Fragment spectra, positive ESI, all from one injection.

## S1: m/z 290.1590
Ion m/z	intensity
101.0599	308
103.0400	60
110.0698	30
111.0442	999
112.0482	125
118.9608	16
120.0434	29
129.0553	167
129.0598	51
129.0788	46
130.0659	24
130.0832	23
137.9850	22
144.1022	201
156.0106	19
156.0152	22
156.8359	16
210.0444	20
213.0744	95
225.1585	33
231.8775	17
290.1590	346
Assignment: Probably CAR 6:1;O2, C13H23NO6, as [M+H]+. Confidence 0.78. tR 3.8 min. Energy setting: 15.
Peak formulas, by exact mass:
- m/z 101.0599 C5H9O2+
- m/z 103.0400 C4H7O3+
- m/z 111.0442 C6H7O2+
- m/z 129.0553 C6H9O3+
- m/z 144.1022 C7H14NO2+
- m/z 213.0744 C10H13O5+ (loss of C3H11NO)
- m/z 290.1590 precursor

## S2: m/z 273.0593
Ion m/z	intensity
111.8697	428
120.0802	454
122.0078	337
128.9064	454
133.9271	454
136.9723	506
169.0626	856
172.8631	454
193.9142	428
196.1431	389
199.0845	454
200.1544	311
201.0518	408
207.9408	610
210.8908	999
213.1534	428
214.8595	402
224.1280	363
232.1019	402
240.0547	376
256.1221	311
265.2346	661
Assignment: Ion formula probably C10H10N4NaO4+. This ion alone may not settle the call. Some main peaks are unassigned, so the spectrum may be mixed. tR 3.9 min. Energy setting: 15.

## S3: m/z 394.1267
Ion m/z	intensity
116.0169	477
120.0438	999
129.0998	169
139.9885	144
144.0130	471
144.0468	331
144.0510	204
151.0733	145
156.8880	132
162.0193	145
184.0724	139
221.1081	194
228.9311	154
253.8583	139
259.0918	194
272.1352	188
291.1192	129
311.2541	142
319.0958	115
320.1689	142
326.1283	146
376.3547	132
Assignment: Mass differences fit C2H5NO2 to 319.0958. No formula scored well. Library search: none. tR 3.9 min. Energy setting: 15.

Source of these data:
Instrument: Waters SYNAPT G2-S
